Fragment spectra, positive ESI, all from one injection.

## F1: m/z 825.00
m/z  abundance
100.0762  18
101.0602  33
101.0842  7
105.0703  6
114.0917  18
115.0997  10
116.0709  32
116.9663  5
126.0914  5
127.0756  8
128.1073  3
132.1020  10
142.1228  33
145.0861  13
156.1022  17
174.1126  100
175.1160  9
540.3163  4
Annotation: Fragments with one fitting formula: 174.1126 C8H16NO3+, 156.1022 C8H14NO2+, 145.0861 C7H13O3+, 142.1228 C8H16NO+, 132.1020 C6H14NO2+, 127.0756 C7H11O2+, 116.0709 C5H10NO2+, 114.0917 C6H12NO+, 105.0703 C8H9+, 101.0602 C5H9O2+, 100.0762 C5H10NO+. No formula scored well. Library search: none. Retention time: 232 s.

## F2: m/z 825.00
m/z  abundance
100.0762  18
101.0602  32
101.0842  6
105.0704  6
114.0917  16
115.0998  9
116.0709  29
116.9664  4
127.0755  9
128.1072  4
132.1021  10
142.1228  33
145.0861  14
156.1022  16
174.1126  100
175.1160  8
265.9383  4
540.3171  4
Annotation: Fragments with one fitting formula: 174.1126 C8H16NO3+, 156.1022 C8H14NO2+, 145.0861 C7H13O3+, 142.1228 C8H16NO+, 132.1021 C6H14NO2+, 127.0755 C7H11O2+, 116.0709 C5H10NO2+, 114.0917 C6H12NO+, 105.0704 C8H9+, 101.0602 C5H9O2+, 100.0762 C5H10NO+. No formula scored well. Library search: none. Retention time: 232 s.

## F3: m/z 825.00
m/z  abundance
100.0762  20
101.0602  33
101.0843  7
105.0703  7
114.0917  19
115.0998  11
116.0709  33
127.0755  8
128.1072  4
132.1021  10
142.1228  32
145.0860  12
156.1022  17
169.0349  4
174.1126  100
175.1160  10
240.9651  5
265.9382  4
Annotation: Fragments with one fitting formula: 174.1126 C8H16NO3+, 156.1022 C8H14NO2+, 145.0860 C7H13O3+, 142.1228 C8H16NO+, 132.1021 C6H14NO2+, 127.0755 C7H11O2+, 116.0709 C5H10NO2+, 114.0917 C6H12NO+, 105.0703 C8H9+, 101.0602 C5H9O2+, 100.0762 C5H10NO+. No formula scored well. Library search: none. Retention time: 232 s.

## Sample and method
Mass spectrometer: Q Exactive HF
Preparation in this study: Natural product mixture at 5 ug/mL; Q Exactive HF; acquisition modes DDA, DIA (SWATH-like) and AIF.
Dose: 5 ug/mL
Method: all-ion fragmentation (AIF), Q Exactive HF
Material: mixture of natural product standards
Run type: standard
Project: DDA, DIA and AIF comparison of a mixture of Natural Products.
Keywords: DDA MS/MS, DIA, AIF, Natural Products
